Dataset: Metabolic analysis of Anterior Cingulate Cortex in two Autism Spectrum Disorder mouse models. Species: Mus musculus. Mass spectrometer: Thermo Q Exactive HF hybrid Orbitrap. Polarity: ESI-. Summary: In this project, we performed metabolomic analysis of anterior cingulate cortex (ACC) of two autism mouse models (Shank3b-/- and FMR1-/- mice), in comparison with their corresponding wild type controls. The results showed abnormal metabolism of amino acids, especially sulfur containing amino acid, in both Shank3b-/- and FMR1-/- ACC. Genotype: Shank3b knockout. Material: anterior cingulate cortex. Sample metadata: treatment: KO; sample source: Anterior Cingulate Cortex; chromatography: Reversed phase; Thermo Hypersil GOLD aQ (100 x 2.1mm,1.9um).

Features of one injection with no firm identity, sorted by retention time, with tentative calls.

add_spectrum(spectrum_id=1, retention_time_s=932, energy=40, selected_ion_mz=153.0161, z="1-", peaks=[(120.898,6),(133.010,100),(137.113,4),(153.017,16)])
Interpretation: Best ion formula, uncertain: C8H3F2O-. Estimated probability 0.55.

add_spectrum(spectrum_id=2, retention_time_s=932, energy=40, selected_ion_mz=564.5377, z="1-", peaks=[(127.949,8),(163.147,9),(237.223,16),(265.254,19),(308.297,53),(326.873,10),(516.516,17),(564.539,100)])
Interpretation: Probably Cer 36:1;O2, C36H71NO3, as [M-H]-. Estimated probability 0.81.
Peaks: m/z 237.223 C16H29O-; m/z 265.254 C18H33O-; m/z 308.297 C20H38NO-; m/z 516.516 C35H66NO- loss of CH4O2; m/z 564.539 C36H70NO3- (precursor)

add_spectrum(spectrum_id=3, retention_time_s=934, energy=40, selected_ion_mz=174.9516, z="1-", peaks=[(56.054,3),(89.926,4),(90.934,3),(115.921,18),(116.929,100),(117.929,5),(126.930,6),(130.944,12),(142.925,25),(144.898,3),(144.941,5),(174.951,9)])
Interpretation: Reads as inorganic or metal-containing ion. Estimated probability 0.80.

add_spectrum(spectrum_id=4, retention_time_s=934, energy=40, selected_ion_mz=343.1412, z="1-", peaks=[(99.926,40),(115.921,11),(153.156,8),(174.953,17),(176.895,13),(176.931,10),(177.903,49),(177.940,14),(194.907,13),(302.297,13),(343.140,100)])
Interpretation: Reads as metal adduct ion. Estimated probability 0.76.

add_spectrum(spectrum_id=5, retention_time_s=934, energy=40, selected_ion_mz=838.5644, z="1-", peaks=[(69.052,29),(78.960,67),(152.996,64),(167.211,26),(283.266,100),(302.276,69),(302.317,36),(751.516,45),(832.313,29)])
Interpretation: Best ion formula, uncertain: C46H81NO10P-. A better scan would help confirm this. Estimated probability 0.68.
Peaks: m/z 78.960 O3P-; m/z 152.996 C3H6O5P-; m/z 283.266 C18H35O2-

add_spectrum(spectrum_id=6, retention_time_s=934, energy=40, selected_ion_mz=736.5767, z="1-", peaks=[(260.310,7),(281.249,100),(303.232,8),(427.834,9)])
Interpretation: Best ion formula, uncertain: C43H78NO8-.
Peaks: m/z 281.249 C18H33O2-

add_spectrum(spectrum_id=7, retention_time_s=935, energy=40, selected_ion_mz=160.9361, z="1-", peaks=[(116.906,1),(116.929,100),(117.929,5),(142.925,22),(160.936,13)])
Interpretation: Reads as inorganic or metal-containing ion. Estimated probability 0.80.

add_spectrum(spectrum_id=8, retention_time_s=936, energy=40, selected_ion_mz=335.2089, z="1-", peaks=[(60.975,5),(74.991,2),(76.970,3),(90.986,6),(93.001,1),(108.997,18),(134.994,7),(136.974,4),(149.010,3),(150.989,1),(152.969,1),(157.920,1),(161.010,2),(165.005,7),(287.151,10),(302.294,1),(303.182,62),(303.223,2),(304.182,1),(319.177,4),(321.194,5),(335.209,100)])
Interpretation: Neutral losses: CH4O to 303.182. Formula candidates: C16H31O7- (score 0.84, explains 60%). If right, neutral C16H32O7, [M-H]-. Under C16H31O7-: fragments: 321.194 C15H29O7-, 319.177 C15H27O7-, 303.182 C15H27O6-, 287.151 C14H23O6-, 165.005 C4H5O7-, 149.010 C4H5O6-, 136.974 C2HO7-, 134.994 C3H3O6-.

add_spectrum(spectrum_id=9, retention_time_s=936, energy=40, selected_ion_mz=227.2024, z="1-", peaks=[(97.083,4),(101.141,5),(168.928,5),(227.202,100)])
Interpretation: The ion is C14H27O2-.

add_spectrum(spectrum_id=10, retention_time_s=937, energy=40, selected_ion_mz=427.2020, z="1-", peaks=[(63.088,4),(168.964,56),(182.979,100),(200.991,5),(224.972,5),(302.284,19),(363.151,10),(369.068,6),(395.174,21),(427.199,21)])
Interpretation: Formula candidates: C18H35O9S- (score 0.17, explains 52%).

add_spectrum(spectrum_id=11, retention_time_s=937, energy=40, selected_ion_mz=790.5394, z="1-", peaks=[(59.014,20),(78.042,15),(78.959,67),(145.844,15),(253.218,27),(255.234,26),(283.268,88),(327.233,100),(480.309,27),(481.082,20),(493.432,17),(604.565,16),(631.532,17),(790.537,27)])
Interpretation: Probably PE 40:6, C45H78NO8P, as [M-H]-. Estimated probability 0.89.
Peaks: m/z 59.014 C2H3O2-; m/z 78.959 O3P-; m/z 253.218 C16H29O2-; m/z 255.234 C16H31O2-; m/z 327.233 C22H31O2-; m/z 493.432 C34H55NO-•; m/z 631.532 C40H71O5-; m/z 790.537 C45H77NO8P- (precursor)

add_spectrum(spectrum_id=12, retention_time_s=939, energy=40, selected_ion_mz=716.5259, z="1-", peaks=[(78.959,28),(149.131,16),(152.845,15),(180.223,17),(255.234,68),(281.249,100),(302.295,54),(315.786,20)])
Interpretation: Probably PE 34:1, C39H76NO8P, as [M-H]-. A better scan would help confirm this. Estimated probability 0.75.
Peaks: m/z 78.959 O3P-; m/z 255.234 C16H31O2-; m/z 281.249 C18H33O2-

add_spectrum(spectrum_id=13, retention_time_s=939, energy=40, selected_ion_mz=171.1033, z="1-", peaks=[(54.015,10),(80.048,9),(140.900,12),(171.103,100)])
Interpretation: Best ion formula, uncertain: C9H15O3-. The spectrum may be mixed.

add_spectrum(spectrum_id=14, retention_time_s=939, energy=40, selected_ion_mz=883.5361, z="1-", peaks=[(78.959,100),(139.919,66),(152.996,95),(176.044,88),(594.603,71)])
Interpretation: Best ion formula, uncertain: C47H80O13P-.

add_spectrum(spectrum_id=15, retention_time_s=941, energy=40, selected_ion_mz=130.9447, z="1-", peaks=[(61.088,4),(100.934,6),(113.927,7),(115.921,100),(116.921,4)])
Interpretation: Reads as inorganic or metal-containing ion. Estimated probability 0.80.
